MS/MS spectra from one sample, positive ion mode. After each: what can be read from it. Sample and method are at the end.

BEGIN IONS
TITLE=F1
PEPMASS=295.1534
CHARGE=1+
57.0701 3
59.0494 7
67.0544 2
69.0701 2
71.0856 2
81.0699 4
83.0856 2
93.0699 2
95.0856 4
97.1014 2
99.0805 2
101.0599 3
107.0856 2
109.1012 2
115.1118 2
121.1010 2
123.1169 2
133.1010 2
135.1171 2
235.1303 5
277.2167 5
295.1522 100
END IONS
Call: Precursor loses C6H10O5 to 133.1010. By mass alone: 135.1171 C10H15+, 133.1010 C10H13+, 123.1169 C9H15+, 121.1010 C9H13+, 115.1118 C7H15O+, 109.1012 C8H13+, 107.0856 C8H11+, 101.0599 C5H9O2+, 99.0805 C6H11O+, 97.1014 C7H13+, 95.0856 C7H11+, 93.0699 C7H9+, 83.0856 C6H11+, 81.0699 C6H9+, 71.0856 C5H11+, 69.0701 C5H9+, 67.0544 C5H7+, 59.0494 C3H7O+, 57.0701 C4H9+. No confident formula. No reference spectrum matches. tR 5.0 min.

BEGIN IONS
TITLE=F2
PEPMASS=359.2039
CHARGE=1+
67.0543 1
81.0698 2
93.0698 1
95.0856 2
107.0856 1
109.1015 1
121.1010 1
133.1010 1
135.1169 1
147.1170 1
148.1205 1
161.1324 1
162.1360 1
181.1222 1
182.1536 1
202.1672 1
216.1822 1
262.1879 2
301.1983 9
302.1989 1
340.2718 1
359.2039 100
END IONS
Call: [M+H]+ of C22H30O2S; best candidate, uncertain: Salirasib, CC(C)=CCCC(C)=CCCC(C)=CCSc1ccccc1C(=O)O. Class: Prenol lipids. Confidence 0.58. tR 5.0 min.
Ranked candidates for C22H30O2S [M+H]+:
  Salirasib, CC(C)=CCCC(C)=CCCC(C)=CCSc1ccccc1C(=O)O, p=0.58
  something else, p=0.42
Fragment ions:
  67.0543 C5H7+
  81.0698 C6H9+
  93.0698 C7H9+
  95.0856 C7H11+
  107.0856 C8H11+
  109.1015 C8H13+
  121.1010 C9H13+
  133.1010 C10H13+
  135.1169 C10H15+
  147.1170 C11H15+
  161.1324 C12H17+
  181.1222 C11H17O2+
  301.1983 C20H29S+ (C2H2O2 lost)
  359.2039 C22H31O2S+ precursor

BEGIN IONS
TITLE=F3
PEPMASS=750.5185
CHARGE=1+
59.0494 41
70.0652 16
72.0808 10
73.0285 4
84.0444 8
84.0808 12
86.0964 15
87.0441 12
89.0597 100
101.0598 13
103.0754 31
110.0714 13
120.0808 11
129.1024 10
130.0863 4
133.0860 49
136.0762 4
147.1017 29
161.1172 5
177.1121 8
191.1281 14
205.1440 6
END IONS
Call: By mass alone: 147.1017 C7H15O3+, 133.0860 C6H13O3+, 129.1024 C6H13N2O+, 120.0808 C8H10N+, 110.0714 C5H8N3+, 103.0754 C5H11O2+, 101.0598 C5H9O2+, 89.0597 C4H9O2+, 87.0441 C4H7O2+, 86.0964 C5H12N+, 84.0808 C5H10N+, 84.0444 C4H6NO+, 72.0808 C4H10N+, 70.0652 C4H8N+, 59.0494 C3H7O+. No confident formula. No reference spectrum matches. tR 5.1 min.

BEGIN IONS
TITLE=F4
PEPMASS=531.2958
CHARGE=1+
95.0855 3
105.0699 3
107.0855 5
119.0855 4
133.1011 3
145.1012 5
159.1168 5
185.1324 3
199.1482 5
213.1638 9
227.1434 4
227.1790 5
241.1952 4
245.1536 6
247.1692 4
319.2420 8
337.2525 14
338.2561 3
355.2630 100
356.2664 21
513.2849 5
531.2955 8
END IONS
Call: Likely formula C30H46O10 ([M+H-2H2O]+, ion C30H43O8+). Class: Steroids and steroid derivatives. Confidence 0.77. tR 5.1 min.
Fragment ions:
  107.0855 C8H11+
  145.1012 C11H13+
  159.1168 C12H15+
  199.1482 C15H19+
  213.1638 C16H21+
  227.1790 C17H23+
  245.1536 C16H21O2+
  247.1692 C16H23O2+
  319.2420 C24H31+
  337.2525 C24H33O+
  355.2630 C24H35O2+
  513.2849 C30H41O7+ (H2O lost)
  531.2955 C30H43O8+ precursor

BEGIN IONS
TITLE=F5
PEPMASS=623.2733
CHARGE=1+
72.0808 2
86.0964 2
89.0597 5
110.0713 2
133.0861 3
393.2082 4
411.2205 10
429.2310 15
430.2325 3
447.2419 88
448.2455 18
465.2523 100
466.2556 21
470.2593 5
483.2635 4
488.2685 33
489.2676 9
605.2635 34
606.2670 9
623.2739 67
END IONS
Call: Precursor loses H2O to 605.2635, C6H8O6 to 447.2419. By mass alone: 89.0597 C4H9O2+. Ranked ion formulas (unconfirmed): C35H40N2NaO7+ (score 0.55, explains 94%). Top candidate: [M+Na]+ of C35H40N2O7. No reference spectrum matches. tR 5.1 min.

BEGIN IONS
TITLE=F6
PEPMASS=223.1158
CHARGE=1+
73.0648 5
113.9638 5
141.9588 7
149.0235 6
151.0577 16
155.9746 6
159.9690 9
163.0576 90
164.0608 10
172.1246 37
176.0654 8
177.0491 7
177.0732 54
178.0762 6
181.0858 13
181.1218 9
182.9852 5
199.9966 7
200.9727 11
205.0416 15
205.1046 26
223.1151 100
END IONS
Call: Ion formula probably C13H19OS+. Confidence 0.56. tR 5.2 min.
Fragment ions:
  73.0648 C4H9O+
  151.0577 C9H11S+ (C4H8O lost)
  163.0576 C10H11S+ (C3H8O lost)
  172.1246 C13H16+•
  177.0732 C11H13S+ (C2H6O lost)
  205.1046 C13H17S+ (H2O lost)
  223.1151 C13H19OS+ precursor

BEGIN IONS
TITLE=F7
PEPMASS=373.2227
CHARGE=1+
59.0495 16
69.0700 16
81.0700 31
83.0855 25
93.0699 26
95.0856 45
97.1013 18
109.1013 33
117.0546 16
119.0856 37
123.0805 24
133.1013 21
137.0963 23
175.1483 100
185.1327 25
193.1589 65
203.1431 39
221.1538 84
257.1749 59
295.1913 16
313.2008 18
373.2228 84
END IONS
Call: Likely formula C19H32O7 ([M+H]+, ion C19H33O7+). Confidence 0.82. tR 5.2 min.
Fragment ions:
  59.0495 C3H7O+
  69.0700 C5H9+
  81.0700 C6H9+
  83.0855 C6H11+
  93.0699 C7H9+
  95.0856 C7H11+
  97.1013 C7H13+
  109.1013 C8H13+
  117.0546 C5H9O3+
  119.0856 C9H11+
  123.0805 C8H11O+
  133.1013 C10H13+
  137.0963 C9H13O+
  175.1483 C13H19+
  185.1327 C14H17+
  193.1589 C13H21O+
  203.1431 C14H19O+
  221.1538 C14H21O2+
  257.1749 C14H25O4+
  295.1913 C17H27O4+ (C2H6O3 lost)
  313.2008 C17H29O5+ (C2H4O2 lost)
  373.2228 C19H33O7+ precursor

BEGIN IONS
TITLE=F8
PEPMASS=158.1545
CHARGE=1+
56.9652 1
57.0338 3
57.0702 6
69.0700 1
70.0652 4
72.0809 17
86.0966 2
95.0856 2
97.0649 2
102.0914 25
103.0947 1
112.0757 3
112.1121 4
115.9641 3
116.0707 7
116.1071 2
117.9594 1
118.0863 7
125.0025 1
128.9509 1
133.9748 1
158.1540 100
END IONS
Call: Ion formula probably C9H20NO+. Confidence 0.52. tR 5.3 min.
Fragment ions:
  57.0338 C3H5O+
  57.0702 C4H9+
  69.0700 C5H9+ (C4H11NO lost)
  70.0652 C4H8N+ (C5H12O lost)
  72.0809 C4H10N+ (C5H10O lost)
  86.0966 C5H12N+ (C4H8O lost)
  95.0856 C7H11+ (C2H9NO lost)
  102.0914 C5H12NO+ (C4H8 lost)
  112.1121 C7H14N+ (C2H6O lost)
  116.1071 C6H14NO+ (C3H6 lost)
  158.1540 C9H20NO+ precursor

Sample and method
Source: Baboon
Instrument: Q Exactive
Preparation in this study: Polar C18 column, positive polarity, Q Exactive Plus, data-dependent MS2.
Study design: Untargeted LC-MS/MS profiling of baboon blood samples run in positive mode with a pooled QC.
This injection: method: Polar C18, positive polarity, Q Exactive Plus, ddMS2; material: blood
Study: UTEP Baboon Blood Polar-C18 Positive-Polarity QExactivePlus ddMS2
